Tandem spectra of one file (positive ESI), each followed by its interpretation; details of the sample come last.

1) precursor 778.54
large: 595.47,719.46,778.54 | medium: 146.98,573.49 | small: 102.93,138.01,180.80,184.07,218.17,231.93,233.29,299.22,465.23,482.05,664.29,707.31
Peaks explained: 719.46 C39H69NaO8P+, 573.49 C37H65O4+, 146.98 C2H5NaO4P+. Ion formula probably C42H78NNaO8P+. Class: Glycerophospholipids. (p = 0.51). Retention time: 1259 s.

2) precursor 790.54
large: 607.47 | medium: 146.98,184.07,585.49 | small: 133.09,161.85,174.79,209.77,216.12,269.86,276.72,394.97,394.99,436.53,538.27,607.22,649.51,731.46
Ion formula probably C43H78NNaO8P+. Class: Glycerophospholipids. (p = 0.87). Retention time: 1299 s.

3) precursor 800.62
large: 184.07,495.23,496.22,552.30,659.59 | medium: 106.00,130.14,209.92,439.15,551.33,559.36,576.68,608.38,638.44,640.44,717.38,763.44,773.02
Ion formula probably C45H87NO8P+. Retention time: 1767 s.

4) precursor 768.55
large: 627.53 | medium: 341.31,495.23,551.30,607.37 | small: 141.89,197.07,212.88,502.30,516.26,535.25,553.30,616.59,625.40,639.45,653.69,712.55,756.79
Fragments: 627.53 C41H71O4+, 341.31 C21H41O3+. Ion formula probably C43H79NO8P+. Retention time: 1769 s.

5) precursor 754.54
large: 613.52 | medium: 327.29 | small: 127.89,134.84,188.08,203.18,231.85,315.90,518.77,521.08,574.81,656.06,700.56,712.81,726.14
Ion formula probably C42H77NO8P+. A better scan would help confirm this. Retention time: 1477 s.

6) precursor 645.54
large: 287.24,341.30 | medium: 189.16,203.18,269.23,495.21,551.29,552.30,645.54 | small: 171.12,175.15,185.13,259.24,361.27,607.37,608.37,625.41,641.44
Fragment formulas: 341.30 C21H41O3+, 287.24 C20H31O+. C41H73O5+; most likely C41H72O5 as [M+H]+. No structure assigned. Class: Glycerolipids. (p = 0.84). Retention time: 1728 s.

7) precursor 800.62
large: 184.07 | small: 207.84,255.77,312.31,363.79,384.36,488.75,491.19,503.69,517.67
C45H87NO8P+; most likely C45H86NO8P as [M+H]+. No structure assigned. (p = 0.86). Retention time: 1669 s.

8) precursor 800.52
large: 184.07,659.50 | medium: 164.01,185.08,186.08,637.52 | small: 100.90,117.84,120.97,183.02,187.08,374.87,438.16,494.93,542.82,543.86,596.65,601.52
Composition C44H76NNaO8P+; not identified further. Class: Glycerophospholipids. A better scan would help confirm this. (p = 0.93). Retention time: 1437 s.

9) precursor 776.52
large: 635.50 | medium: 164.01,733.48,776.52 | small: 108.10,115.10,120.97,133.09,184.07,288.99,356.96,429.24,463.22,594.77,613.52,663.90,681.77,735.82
Composition C42H76NNaO8P+; not identified further. Class: Glycerophospholipids. (p = 0.96). Retention time: 1459 s.

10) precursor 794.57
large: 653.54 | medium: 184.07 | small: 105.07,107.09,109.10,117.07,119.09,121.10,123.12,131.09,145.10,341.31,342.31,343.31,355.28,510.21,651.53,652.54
Composition C45H81NO8P+; not identified further. Class: Glycerophospholipids. A better scan would help confirm this. (p = 0.94). Retention time: 1498 s.

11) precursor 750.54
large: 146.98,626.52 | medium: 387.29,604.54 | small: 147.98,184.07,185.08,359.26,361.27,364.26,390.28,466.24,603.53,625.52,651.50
Composition C43H77NO7P+; not identified further. Retention time: 1507 s.

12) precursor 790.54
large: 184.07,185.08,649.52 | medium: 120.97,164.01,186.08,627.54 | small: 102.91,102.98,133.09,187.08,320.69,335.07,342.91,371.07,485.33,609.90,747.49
Ion formula probably C43H78NNaO8P+. A better scan would help confirm this. (p = 0.80). Retention time: 1485 s.

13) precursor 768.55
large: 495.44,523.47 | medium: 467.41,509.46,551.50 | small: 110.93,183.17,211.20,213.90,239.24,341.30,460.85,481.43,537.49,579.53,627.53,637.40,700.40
Peaks explained: 551.50 C35H67O4+, 523.47 C33H63O4+, 495.44 C31H59O4+. Ion formula probably C43H79NO8P+. (p = 0.58). Retention time: 2160 s.

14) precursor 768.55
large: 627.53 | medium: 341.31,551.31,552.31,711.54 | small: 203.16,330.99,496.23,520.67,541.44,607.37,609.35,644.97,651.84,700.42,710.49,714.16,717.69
Ion formula probably C43H79NO8P+. Retention time: 1974 s.

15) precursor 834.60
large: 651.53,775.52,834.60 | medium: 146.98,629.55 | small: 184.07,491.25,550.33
Main product ions: 775.52 C43H77NaO8P+, 146.98 C2H5NaO4P+. Ion formula probably C46H86NNaO8P+. Class: Glycerophospholipids. (p = 0.59). Retention time: 1546 s.

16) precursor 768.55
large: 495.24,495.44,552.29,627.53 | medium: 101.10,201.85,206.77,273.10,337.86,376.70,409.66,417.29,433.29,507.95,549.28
Fragment formulas: 627.53 C41H71O4+, 495.44 C31H59O4+. Ion formula probably C43H79NO8P+. Retention time: 2660 s.

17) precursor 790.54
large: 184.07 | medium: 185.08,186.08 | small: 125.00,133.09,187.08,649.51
Ion formula probably C43H78NNaO8P+. Class: Glycerophospholipids. Another ion of the same compound would help confirm this. (p = 0.84). Retention time: 1674 s.

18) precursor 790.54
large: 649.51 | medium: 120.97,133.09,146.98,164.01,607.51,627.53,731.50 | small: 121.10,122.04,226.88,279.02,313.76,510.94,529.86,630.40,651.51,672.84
Fragment formulas: 651.51 C39H72O5P+, 607.51 C41H67O3+. Ion formula probably C45H77NO8P+. Retention time: 1448 s.

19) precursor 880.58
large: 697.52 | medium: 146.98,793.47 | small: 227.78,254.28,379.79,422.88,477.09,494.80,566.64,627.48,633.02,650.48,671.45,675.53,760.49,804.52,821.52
C50H84NNaO8P+; most likely C50H84NO8P as [M+Na]+. No structure assigned. Class: Glycerophospholipids. (p = 0.80). Retention time: 1396 s.

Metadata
Sample origin: Mus musculus
Acquired on: LTQ Orbitrap Velos
Sample metadata: method: positive mode HCD, inclusion list long gradient; material: liver
Data set: MetaboLights MTBLS462 - GNPS Lipid Data Analyzer: Novel lipid species and identification of regio-isomeric lipid species (HCD characterization and regioisomer detection)
